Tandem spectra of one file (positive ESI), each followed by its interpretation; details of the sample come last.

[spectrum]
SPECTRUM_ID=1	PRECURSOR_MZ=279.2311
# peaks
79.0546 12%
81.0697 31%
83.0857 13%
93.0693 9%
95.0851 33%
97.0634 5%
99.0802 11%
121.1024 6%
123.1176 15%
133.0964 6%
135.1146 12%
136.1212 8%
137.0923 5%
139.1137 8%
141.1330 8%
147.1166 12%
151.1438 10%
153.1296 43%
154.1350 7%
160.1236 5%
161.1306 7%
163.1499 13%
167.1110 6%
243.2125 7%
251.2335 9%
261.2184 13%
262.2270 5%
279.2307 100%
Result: The ion is C18H31O2+. This scan alone may not settle the call. Eluted at 6.3 min.

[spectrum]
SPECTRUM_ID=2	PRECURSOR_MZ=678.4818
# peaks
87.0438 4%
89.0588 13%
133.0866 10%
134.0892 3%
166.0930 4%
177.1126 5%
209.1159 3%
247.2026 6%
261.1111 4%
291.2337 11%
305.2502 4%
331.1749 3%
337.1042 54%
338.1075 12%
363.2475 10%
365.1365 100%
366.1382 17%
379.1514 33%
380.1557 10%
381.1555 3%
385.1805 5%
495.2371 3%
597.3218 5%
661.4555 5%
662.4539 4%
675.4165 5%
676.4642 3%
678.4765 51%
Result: Low-mass fragments fit 133.0866 C6H13O3+, 89.0588 C4H9O2+. Eluted at 6.3 min.

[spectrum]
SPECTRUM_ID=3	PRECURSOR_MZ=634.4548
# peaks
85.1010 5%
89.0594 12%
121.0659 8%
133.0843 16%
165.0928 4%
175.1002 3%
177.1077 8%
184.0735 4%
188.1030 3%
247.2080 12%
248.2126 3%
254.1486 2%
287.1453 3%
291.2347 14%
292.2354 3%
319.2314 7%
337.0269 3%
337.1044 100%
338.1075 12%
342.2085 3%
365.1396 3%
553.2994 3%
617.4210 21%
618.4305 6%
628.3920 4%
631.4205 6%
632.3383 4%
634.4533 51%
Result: Best ion formula, uncertain: C33H64NO10+. This scan alone may not settle the call. Eluted at 6.3 min.

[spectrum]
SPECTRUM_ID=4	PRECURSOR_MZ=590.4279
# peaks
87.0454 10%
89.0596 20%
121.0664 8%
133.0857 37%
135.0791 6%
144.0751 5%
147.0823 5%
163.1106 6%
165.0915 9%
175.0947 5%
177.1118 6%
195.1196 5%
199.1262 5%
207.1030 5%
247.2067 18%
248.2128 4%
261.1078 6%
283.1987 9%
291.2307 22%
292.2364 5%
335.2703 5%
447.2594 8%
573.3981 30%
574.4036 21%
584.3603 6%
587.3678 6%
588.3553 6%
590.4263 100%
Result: Likely formula C31H56O9 ([M+NH4]+, ion C31H60NO9+). Confidence 0.75. Eluted at 6.3 min.
Peak formulas, by exact mass: m/z 590.4263 precursor; m/z 573.3981 C31H57O9+; m/z 447.2594 C22H39O9+; m/z 291.2307 C19H31O2+; m/z 247.2067 C17H27O+; m/z 207.1030 C15H13N+•; m/z 165.0915 C10H13O2+; m/z 163.1106 C11H15O+
Chance of each structure for C31H56O9 [M+NH4]+: 19% CCCCCCC(C)(C)c1ccc(OCCOCCOCCOCCOCCOCCOCCOCCO)cc1; 18% CCCCCCCCCc1ccc(OCCOCCOCCOCCOCCOCCOCCOCCO)cc1; 63% not listed

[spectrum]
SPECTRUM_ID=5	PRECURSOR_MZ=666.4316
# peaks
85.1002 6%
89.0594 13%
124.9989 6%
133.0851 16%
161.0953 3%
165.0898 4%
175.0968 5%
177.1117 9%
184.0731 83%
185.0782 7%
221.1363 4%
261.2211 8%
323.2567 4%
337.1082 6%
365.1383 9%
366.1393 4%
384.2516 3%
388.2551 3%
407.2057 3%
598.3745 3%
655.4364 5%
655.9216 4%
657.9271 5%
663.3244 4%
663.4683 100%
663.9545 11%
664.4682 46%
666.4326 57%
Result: The ion is C33H65NO10P+. This scan alone may not settle the call. Eluted at 6.3 min.

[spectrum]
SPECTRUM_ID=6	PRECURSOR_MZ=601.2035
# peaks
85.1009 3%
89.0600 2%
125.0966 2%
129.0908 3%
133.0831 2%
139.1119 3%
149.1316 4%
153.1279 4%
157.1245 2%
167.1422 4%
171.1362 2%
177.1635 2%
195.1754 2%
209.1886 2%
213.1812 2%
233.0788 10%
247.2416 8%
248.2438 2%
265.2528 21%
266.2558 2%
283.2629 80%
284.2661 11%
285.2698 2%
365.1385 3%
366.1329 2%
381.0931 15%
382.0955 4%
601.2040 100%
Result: Best ion formula, uncertain: C32H34NaO10+. This scan alone may not settle the call. Eluted at 6.3 min.

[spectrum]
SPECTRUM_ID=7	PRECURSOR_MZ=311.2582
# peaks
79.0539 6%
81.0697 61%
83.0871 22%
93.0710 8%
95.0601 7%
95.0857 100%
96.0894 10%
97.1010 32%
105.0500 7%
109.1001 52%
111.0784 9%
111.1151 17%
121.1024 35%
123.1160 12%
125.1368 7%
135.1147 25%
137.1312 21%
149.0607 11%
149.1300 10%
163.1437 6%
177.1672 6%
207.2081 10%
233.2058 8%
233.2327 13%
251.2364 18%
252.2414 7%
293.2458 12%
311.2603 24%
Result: The ion is C19H35O3+. This scan alone may not settle the call. Confidence 0.97. Eluted at 6.4 min.
Peak formulas, by exact mass: m/z 311.2603 precursor; m/z 293.2458 C19H33O2+; m/z 251.2364 C17H31O+; m/z 123.1160 C9H15+; m/z 109.1001 C8H13+; m/z 97.1010 C7H13+; m/z 95.0857 C7H11+; m/z 81.0697 C6H9+; m/z 79.0539 C6H7+

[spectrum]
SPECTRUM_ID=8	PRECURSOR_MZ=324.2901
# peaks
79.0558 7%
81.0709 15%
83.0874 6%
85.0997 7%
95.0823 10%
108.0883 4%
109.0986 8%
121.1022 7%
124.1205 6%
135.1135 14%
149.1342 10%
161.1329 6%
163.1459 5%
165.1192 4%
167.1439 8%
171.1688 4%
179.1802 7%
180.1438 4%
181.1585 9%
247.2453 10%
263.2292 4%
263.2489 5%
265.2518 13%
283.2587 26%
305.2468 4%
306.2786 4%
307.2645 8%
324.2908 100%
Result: The ion is C20H38NO2+. Eluted at 6.4 min.

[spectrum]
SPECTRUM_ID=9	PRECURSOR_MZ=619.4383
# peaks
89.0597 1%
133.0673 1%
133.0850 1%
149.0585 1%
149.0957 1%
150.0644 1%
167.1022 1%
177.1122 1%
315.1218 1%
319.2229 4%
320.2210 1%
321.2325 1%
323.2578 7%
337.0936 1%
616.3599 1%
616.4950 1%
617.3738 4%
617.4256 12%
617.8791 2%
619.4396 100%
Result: Best ion formula, uncertain: C31H64NaO10+. Another ion of the same compound would help confirm this. Eluted at 6.4 min.

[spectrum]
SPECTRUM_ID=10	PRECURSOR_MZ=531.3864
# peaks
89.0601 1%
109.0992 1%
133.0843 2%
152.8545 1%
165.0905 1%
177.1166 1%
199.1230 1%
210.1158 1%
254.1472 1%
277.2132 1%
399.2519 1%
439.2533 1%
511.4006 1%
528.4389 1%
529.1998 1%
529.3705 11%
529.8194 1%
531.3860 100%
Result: Best ion formula, uncertain: C27H56NaO8+. Another ion of the same compound would help confirm this. Eluted at 6.4 min.

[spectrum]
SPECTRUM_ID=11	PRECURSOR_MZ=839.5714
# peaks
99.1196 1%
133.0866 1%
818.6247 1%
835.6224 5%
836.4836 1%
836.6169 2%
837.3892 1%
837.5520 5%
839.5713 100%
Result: Best ion formula, uncertain: C41H84NaO15+. Another ion of the same compound would help confirm this. Eluted at 6.4 min.

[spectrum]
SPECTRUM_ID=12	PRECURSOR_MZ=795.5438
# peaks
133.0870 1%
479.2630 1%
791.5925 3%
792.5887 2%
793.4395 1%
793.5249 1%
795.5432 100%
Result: The ion is C39H80NaO14+. Another ion of the same compound would help confirm this. Eluted at 6.5 min.

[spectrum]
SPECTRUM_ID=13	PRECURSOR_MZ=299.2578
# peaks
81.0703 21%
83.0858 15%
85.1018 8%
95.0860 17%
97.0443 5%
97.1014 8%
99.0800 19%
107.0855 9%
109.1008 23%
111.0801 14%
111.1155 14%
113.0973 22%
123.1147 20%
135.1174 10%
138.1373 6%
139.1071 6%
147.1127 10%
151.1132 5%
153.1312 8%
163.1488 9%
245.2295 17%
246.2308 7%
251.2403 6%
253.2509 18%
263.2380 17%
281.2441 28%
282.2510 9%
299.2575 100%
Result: The ion is C18H35O3+. Eluted at 6.5 min.

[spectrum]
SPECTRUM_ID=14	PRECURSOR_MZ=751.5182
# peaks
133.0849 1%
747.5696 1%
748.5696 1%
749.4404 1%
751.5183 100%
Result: Best ion formula, uncertain: C37H76NaO13+. Another ion of the same compound would help confirm this. Eluted at 6.5 min.

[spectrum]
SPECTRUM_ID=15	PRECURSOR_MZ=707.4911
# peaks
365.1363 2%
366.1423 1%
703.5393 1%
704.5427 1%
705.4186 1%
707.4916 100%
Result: Best ion formula, uncertain: C35H72NaO12+. Another ion of the same compound would help confirm this. Eluted at 6.5 min.

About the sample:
Source: Homo sapiens
Mass spectrometer: maXis
Study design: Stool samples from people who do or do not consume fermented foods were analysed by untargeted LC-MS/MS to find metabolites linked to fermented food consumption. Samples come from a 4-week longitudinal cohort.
Material: feces
Title: Danone fermentation study
